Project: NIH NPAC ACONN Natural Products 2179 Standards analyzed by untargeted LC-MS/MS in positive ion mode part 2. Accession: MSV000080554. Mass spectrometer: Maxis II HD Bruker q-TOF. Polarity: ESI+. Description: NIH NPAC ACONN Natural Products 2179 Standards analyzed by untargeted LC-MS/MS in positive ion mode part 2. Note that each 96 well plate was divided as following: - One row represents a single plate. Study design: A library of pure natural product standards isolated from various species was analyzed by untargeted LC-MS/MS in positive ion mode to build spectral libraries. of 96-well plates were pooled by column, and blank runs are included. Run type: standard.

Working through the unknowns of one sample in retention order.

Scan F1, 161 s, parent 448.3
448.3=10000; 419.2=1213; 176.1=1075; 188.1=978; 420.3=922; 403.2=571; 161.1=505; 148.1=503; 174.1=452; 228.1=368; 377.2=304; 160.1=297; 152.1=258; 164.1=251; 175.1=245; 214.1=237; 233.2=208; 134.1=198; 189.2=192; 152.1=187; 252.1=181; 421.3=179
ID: Best ion formula, uncertain: C27H34N3O3+.
Candidates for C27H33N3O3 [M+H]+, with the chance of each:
  Marcfortine C, CC1(C)C=Cc2c(ccc3c2NC(=O)C32CC34CN5CCCCC5(CC3C2(C)C)C(=O)N4)O1 22%
  CC1CCN2CC34CC5(C(=O)Nc6c5ccc5c6C=CC(C)(C)O5)C(C)(C)C3CC12C(=O)N4 10%
  Peniciherquamide C, CC1CCN2CC34Cc5c([nH]c6c7c(ccc56)OC(C)(C)CC7=O)C(C)(C)C3CC12C(=O)N4 5%
  something else 63%

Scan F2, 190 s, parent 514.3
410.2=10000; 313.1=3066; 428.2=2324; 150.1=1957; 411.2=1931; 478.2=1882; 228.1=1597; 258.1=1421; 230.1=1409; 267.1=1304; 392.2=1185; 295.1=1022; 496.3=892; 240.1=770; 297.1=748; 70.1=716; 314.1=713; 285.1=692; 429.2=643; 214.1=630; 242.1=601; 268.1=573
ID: Best ion formula, uncertain: C27H36N3O7+.
Candidates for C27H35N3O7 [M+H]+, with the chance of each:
  Spirotryprostatin M, COc1ccc2c(c1)NC1(C2=O)C(CC(C)(C)O)N2C(=O)C3CCCN3C(=O)C2(O)C1OCC=C(C)C 39%
  something else 61%

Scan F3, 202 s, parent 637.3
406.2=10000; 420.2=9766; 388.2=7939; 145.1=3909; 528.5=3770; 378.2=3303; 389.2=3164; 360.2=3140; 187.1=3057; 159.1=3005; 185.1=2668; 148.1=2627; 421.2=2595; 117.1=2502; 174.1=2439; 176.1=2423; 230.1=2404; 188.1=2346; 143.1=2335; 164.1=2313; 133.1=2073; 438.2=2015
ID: Tentatively Ansatrienin A, COC1C=CC=CC=CCC(OC(=O)C(C)NC(=O)C2CCCCC2)C(C)C(O)C(C)=CCCC2=CC(=O)C=C(NC(=O)C1)C2=O or a related isomer (C36H48N2O8, [M+H]+).
Candidates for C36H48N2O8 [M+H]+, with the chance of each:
  Ansatrienin A, COC1C=CC=CC=CCC(OC(=O)C(C)NC(=O)C2CCCCC2)C(C)C(O)C(C)=CCCC2=CC(=O)C=C(NC(=O)C1)C2=O 14%
  Benzoxazomycin, COC1CC(=O)N2c3cc(O)cc4c3OC(C=CC=CCC(OC(=O)C(C)NC(=O)C3CCCCC3)C(C)C(O)C(C)=CCC4)C12 7%
  COC1CC(=O)Nc2c(O)c3cc4c2C(C=CC=CCC(OC(=O)C(C)NC(=O)C2CCCCC2)C(C)C(O)C(C)=CCC3)C1O4 3%
  something else 76%

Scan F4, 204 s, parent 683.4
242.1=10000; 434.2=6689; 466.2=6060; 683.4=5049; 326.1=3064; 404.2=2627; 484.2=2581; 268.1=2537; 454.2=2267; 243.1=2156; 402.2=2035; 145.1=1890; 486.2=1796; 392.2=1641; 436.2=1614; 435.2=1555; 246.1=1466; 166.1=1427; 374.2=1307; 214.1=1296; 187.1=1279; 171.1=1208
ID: Best ion formula, uncertain: C37H56KO9+. This ion alone may not settle the call.

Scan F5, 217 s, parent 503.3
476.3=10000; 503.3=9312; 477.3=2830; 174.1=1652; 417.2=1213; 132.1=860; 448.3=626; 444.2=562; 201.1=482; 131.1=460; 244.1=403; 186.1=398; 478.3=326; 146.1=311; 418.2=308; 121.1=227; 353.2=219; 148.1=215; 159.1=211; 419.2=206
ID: Best ion formula, uncertain: C28H39O8+. This scan alone may not settle the call.

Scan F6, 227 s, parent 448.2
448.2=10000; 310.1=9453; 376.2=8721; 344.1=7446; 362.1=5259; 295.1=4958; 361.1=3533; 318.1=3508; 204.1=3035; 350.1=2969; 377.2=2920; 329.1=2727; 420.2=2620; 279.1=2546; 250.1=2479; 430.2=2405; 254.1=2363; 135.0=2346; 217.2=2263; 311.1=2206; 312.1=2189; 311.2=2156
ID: Composition C27H30NO5+; not identified further. Likely class: Quinolines and derivatives. This scan alone may not settle the call.
Candidates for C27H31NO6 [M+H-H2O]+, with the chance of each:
  COc1ccc(C2(O)c3c(ccc(C=CC(C)=CCC4OC4(C)C)c3O)NC(=O)C2OC)cc1 12%
  something else 88%

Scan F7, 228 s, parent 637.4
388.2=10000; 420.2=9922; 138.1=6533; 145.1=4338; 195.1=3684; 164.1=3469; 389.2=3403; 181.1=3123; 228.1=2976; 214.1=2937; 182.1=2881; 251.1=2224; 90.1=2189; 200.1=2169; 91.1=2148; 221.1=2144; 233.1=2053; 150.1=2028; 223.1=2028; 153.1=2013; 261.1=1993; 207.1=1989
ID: Likely Ansatrienin A, COC1C=CC=CC=CCC(OC(=O)C(C)NC(=O)C2CCCCC2)C(C)C(O)C(C)=CCCC2=CC(=O)C=C(NC(=O)C1)C2=O or a close isomer (C36H48N2O8, [M+H]+).
Candidates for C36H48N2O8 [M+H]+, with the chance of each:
  Ansatrienin A, COC1C=CC=CC=CCC(OC(=O)C(C)NC(=O)C2CCCCC2)C(C)C(O)C(C)=CCCC2=CC(=O)C=C(NC(=O)C1)C2=O 38%
  Benzoxazomycin, COC1CC(=O)N2c3cc(O)cc4c3OC(C=CC=CCC(OC(=O)C(C)NC(=O)C3CCCCC3)C(C)C(O)C(C)=CCC4)C12 9%
  Ansatrienin A-CDM, COC1C=CC=CC=CCC(OC(=O)C(C)NC(=O)C2CCCCC2)C(C)C(O)C(C)=CC=Cc2cc(O)cc(c2O)NC(=O)C1 (in silico) 5%
  something else 48%

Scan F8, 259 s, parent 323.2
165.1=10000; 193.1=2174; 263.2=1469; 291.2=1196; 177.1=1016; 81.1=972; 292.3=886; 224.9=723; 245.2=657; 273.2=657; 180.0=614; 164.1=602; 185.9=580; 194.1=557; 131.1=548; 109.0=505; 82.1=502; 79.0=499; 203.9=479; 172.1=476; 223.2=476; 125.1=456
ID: Best ion formula, uncertain: C19H31O4+.
